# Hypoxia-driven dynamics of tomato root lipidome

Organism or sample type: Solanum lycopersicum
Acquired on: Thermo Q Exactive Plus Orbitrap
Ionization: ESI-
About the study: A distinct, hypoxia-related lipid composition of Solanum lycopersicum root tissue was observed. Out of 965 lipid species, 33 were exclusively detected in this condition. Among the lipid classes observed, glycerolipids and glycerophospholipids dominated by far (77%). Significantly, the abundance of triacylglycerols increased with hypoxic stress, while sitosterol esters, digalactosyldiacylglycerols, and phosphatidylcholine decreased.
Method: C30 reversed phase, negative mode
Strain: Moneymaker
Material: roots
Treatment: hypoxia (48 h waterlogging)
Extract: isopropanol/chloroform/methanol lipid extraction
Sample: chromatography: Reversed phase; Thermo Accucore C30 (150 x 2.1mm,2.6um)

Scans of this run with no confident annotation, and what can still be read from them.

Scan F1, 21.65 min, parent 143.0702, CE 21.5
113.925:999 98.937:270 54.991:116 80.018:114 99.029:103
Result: Likely inorganic or metal-containing ion. A better scan would help confirm this. Estimated probability 0.78. The spectrum may be mixed.

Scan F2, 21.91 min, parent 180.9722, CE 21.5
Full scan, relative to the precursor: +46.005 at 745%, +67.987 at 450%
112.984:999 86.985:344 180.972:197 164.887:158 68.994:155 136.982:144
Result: Likely inorganic or metal-containing ion. Estimated probability 0.80.

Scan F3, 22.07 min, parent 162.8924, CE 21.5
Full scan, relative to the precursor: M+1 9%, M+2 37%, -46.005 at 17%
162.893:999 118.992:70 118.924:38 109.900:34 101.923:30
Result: Likely inorganic or metal-containing ion. Estimated probability 0.65.

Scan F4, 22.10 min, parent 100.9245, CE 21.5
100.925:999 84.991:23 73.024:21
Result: Likely inorganic or metal-containing ion. A better scan would help confirm this. Estimated probability 0.78. The spectrum may be mixed.

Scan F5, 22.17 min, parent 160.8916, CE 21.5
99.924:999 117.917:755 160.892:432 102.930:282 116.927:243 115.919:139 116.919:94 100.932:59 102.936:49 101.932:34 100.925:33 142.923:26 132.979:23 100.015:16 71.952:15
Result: Likely inorganic or metal-containing ion. Estimated probability 0.80. The spectrum may be mixed.

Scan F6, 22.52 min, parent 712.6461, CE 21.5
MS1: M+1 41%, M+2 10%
666.640:999[C42H84NO4- (CH2O2 lost)] 70.948:168 74.073:52 367.355:38 557.224:37 422.396:37 334.811:34 393.955:34 113.109:33 58.062:33 117.125:32 50.913:27
Result: The ion is C43H86NO6-. A better scan would help confirm this. Estimated probability 0.94.

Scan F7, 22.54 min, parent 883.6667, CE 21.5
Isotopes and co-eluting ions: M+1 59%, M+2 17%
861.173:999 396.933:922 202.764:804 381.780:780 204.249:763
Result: Best ion formula, uncertain: C54H91O9-. A better scan would help confirm this. Some main peaks are unassigned, so the spectrum may be mixed.

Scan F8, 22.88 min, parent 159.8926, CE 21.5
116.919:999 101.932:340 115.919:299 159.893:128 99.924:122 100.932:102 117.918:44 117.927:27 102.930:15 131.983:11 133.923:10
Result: Likely inorganic or metal-containing ion. Estimated probability 0.80. The spectrum may be mixed.

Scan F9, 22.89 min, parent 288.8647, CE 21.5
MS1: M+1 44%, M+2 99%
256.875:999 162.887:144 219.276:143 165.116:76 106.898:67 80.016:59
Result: Likely inorganic or metal-containing ion. Estimated probability 0.65.

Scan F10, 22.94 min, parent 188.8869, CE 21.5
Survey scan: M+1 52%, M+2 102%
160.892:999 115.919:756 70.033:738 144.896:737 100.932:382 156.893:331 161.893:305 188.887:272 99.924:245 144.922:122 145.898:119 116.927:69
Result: Likely inorganic or metal-containing ion. Estimated probability 0.80.

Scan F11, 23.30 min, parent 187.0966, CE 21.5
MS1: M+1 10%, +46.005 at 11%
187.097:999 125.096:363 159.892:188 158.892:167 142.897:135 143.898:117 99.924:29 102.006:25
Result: Likely inorganic or metal-containing ion. A better scan would help confirm this. Estimated probability 0.78.

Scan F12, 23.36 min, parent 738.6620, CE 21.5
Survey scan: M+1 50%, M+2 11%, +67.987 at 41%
692.656:999[C44H86NO4- (CH2O2 lost)] 76.963:45 525.682:40 199.820:38 335.398:36 200.932:34 82.106:34 80.048:33 419.653:33 120.121:31
Result: Best ion formula, uncertain: C45H88NO6-. Estimated probability 0.87.

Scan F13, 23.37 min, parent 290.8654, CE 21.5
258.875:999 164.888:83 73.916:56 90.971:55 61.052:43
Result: Likely inorganic or metal-containing ion. Estimated probability 0.65.

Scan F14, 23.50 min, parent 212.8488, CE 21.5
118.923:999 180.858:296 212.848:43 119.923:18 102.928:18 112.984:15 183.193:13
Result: Likely inorganic or metal-containing ion. Estimated probability 0.80. The spectrum may be mixed.

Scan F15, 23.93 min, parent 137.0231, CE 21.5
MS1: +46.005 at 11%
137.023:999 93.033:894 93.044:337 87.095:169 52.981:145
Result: Likely inorganic or metal-containing ion. A better scan would help confirm this. Estimated probability 0.78.

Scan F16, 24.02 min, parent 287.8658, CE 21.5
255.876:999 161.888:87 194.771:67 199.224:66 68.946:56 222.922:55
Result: Likely inorganic or metal-containing ion. Estimated probability 0.65.

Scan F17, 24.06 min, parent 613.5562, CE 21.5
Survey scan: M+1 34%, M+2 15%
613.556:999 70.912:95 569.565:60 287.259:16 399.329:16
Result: Likely inorganic or metal-containing ion. Estimated probability 0.65.

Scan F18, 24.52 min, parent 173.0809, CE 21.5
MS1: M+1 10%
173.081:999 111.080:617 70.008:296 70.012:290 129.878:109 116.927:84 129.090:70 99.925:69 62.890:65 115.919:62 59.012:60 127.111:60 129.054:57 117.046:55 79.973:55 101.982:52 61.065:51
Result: Losses from the precursor: CO2 to 129.090.

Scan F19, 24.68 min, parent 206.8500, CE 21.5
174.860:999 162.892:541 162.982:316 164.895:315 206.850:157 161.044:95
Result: Likely inorganic or metal-containing ion. Estimated probability 0.80. The spectrum may be mixed.

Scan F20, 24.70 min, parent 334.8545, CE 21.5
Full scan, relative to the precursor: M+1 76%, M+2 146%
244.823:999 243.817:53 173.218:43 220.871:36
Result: Likely inorganic or metal-containing ion. Estimated probability 0.65.

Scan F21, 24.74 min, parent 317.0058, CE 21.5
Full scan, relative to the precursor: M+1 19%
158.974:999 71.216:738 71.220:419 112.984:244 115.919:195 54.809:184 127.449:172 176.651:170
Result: Likely inorganic or metal-containing ion. A better scan would help confirm this. Estimated probability 0.78.

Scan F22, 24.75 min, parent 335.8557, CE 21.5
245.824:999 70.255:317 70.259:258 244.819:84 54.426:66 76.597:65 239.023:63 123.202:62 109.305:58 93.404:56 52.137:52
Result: Likely inorganic or metal-containing ion. A better scan would help confirm this. Estimated probability 0.78.
